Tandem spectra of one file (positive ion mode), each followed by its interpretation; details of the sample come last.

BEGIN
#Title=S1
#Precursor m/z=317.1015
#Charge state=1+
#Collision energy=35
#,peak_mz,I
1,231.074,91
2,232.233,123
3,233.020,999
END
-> Composition C17H17O6+; not identified further. This scan alone may not settle the call. Much of the strong signal is not assigned to this ion. Observed at 4537 s.

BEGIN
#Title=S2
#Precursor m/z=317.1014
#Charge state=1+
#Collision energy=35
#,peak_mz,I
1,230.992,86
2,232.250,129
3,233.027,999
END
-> Composition C17H17O6+; not identified further. This scan alone may not settle the call. Much of the strong signal is not assigned to this ion. Observed at 4539 s.

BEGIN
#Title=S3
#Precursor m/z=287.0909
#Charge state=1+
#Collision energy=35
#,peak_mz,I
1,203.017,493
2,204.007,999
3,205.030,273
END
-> Composition C16H15O5+; not identified further. This scan alone may not settle the call. Observed at 4541 s.

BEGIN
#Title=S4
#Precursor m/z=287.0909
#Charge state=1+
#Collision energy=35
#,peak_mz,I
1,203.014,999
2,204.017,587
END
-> Composition C16H15O5+; not identified further. This scan alone may not settle the call. Observed at 4542 s.

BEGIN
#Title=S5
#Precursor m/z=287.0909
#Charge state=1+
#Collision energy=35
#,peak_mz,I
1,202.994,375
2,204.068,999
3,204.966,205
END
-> Composition C16H15O5+; not identified further. This scan alone may not settle the call. Much of the strong signal is not assigned to this ion. Observed at 4543 s.

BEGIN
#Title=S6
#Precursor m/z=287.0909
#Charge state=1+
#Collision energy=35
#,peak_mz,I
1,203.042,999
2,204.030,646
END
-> Composition C16H15O5+; not identified further. This scan alone may not settle the call. Much of the strong signal is not assigned to this ion. Observed at 4544 s.

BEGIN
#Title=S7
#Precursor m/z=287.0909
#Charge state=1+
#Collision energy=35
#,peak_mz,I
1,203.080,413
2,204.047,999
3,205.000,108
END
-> Composition C16H15O5+; not identified further. This scan alone may not settle the call. Much of the strong signal is not assigned to this ion. Observed at 4545 s.

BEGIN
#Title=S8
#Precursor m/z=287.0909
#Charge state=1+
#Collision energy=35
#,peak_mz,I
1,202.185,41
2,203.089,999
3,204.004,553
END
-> Composition C16H15O5+; not identified further. This scan alone may not settle the call. Much of the strong signal is not assigned to this ion. Observed at 4546 s.

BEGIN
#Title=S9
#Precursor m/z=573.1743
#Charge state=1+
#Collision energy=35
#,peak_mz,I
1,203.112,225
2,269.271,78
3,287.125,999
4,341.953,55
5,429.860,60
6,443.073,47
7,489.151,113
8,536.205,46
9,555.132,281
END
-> Composition C32H29O10+; not identified further. Another ion of the same compound would help confirm this. Observed at 4550 s.

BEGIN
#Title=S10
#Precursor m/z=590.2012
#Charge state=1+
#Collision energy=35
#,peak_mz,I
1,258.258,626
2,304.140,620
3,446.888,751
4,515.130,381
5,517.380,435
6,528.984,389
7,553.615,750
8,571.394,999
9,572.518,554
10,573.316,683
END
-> Composition C32H32NO10+; not identified further. Another ion of the same compound would help confirm this. Much of the strong signal is not assigned to this ion. Observed at 4551 s.

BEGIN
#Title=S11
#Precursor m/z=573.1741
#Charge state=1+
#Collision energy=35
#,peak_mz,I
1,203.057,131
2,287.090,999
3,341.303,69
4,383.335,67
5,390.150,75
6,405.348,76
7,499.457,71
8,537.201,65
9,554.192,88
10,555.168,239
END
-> Tentative composition C32H29O10+. Confidence 0.57. Observed at 4552 s.
Annotated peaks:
  287.090 C16H15O5+

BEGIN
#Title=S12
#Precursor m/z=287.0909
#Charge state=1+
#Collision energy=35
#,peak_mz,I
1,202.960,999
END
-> Composition C16H15O5+; not identified further. This scan alone may not settle the call. Much of the strong signal is not assigned to this ion. Observed at 4560 s.

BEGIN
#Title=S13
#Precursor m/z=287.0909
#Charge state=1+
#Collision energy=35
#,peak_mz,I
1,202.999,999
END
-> Composition C16H15O5+; not identified further. This scan alone may not settle the call. Observed at 4562 s.

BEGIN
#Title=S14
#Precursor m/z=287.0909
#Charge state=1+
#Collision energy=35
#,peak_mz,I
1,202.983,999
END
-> Composition C16H15O5+; not identified further. This scan alone may not settle the call. Much of the strong signal is not assigned to this ion. Observed at 4564 s.

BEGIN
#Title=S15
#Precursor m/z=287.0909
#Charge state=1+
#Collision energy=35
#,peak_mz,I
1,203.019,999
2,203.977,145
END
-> Composition C16H15O5+; not identified further. This scan alone may not settle the call. Much of the strong signal is not assigned to this ion. Observed at 4568 s.

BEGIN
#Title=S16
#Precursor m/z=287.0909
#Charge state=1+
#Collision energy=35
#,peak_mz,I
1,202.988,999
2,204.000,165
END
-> Composition C16H15O5+; not identified further. This scan alone may not settle the call. Much of the strong signal is not assigned to this ion. Observed at 4570 s.

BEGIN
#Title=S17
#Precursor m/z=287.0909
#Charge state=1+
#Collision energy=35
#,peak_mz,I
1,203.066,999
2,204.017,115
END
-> Composition C16H15O5+; not identified further. This scan alone may not settle the call. Much of the strong signal is not assigned to this ion. Observed at 4572 s.

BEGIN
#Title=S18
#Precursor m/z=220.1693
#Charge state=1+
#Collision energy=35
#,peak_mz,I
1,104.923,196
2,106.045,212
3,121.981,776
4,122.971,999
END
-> Composition C14H22NO+; not identified further. This scan alone may not settle the call. Much of the strong signal is not assigned to this ion. Observed at 4573 s.

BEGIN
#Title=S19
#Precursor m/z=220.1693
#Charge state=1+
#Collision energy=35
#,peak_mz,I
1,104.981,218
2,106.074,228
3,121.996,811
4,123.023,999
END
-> Composition C14H22NO+; not identified further. This scan alone may not settle the call. Much of the strong signal is not assigned to this ion. Observed at 4574 s.

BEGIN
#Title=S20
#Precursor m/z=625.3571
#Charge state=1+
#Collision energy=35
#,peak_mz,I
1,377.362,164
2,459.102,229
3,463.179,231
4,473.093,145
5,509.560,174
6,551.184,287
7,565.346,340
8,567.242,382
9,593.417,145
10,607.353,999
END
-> Tentative composition C33H53O11+. Much of the strong signal is not assigned to this ion. Observed at 4581 s.

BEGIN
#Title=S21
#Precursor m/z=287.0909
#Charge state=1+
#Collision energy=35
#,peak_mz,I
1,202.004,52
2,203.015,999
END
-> Composition C16H15O5+; not identified further. This scan alone may not settle the call. Much of the strong signal is not assigned to this ion. Observed at 4586 s.

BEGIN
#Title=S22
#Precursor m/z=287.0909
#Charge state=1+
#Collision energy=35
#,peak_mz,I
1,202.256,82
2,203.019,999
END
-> Composition C16H15O5+; not identified further. This scan alone may not settle the call. Much of the strong signal is not assigned to this ion. Observed at 4588 s.

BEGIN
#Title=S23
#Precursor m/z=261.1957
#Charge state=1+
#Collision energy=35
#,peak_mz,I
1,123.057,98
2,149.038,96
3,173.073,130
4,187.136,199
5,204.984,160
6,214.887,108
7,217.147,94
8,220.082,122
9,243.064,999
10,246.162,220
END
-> Tentative composition C16H25N2O+. Another ion of the same compound would help confirm this. Much of the strong signal is not assigned to this ion. Observed at 4588 s.

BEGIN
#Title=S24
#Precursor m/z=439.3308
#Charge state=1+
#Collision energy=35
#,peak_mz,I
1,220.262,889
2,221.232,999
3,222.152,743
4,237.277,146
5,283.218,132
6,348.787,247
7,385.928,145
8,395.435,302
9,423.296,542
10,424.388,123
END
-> Tentative composition C28H43N2O2+. Another ion of the same compound would help confirm this. Much of the strong signal is not assigned to this ion. Observed at 4589 s.

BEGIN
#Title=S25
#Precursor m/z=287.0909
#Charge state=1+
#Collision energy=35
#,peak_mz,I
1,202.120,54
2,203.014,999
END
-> [M+H]+ of C16H14O5; a weak lead is Pabulenol, C=C(C)C(O)COc1c2ccoc2cc2oc(=O)ccc12 or something close to it. Class: Coumarins and derivatives. This scan alone may not settle the call. Confidence 0.54. Observed at 4590 s.
Possible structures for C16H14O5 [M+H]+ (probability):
  29% Oxypeucedanin, CC1(C)OC1COc1c2ccoc2cc2oc(=O)ccc12
  16% Pabulenol, C=C(C)C(O)COc1c2ccoc2cc2oc(=O)ccc12
  3% 4-(1-hydroxy-3-methylbut-3-enoxy)furo[3,2-g]chromen-7-one, C=C(C)CC(O)Oc1c2ccoc2cc2oc(=O)ccc12
  52% other

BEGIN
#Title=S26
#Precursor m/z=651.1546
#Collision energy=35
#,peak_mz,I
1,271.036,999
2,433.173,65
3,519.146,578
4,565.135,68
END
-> Composition C29H31O17+; not identified further. This scan alone may not settle the call. Much of the strong signal is not assigned to this ion. Observed at 4591 s.

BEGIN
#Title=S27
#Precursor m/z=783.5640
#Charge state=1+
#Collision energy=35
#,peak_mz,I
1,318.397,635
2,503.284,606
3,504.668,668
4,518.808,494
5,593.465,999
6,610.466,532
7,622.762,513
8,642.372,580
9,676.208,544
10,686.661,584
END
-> A weak lead: PE 38:5, C43H76NO8P, [M+NH4]+. Much of the strong signal is not assigned to this ion. Observed at 4591 s.

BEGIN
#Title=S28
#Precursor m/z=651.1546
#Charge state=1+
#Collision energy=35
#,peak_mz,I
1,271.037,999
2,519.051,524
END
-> Composition C29H31O17+; not identified further. This scan alone may not settle the call. Observed at 4592 s.

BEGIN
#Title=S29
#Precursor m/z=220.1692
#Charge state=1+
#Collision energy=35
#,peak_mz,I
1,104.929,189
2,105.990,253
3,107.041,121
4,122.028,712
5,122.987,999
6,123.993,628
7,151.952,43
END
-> Composition C14H22NO+; not identified further. This scan alone may not settle the call. Much of the strong signal is not assigned to this ion. Observed at 4593 s.

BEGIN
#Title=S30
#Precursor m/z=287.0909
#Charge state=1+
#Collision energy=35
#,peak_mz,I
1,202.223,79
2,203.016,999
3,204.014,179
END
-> Composition C16H15O5+; not identified further. This scan alone may not settle the call. Much of the strong signal is not assigned to this ion. Observed at 4594 s.

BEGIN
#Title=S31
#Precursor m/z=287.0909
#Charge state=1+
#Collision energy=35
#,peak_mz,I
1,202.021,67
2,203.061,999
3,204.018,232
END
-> Composition C16H15O5+; not identified further. This scan alone may not settle the call. Much of the strong signal is not assigned to this ion. Observed at 4596 s.

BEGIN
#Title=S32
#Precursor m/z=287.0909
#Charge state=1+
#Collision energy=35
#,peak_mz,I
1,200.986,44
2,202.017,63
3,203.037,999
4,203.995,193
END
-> Composition C16H15O5+; not identified further. This scan alone may not settle the call. Much of the strong signal is not assigned to this ion. Observed at 4598 s.

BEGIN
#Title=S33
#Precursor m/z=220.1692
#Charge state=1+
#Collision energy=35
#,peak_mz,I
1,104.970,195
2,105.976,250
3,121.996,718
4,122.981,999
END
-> Composition C14H22NO+; not identified further. This scan alone may not settle the call. Much of the strong signal is not assigned to this ion. Observed at 4600 s.

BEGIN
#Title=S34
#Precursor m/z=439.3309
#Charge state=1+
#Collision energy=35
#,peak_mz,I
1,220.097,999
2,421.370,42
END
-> Tentative composition C28H43N2O2+. Another ion of the same compound would help confirm this. Observed at 4601 s.

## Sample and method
Listed for the study as a whole: Petroselinum crispum, blank sample
MS platform: LTQ-FT (Thermo Fisher Scientific)
This injection: organism: Petroselinum crispum; treatment: greenhouse grown, 34S labeled; cultivar: Paramount; tissue: shoot
Data set: LC-MS analysis of parsley
Accession: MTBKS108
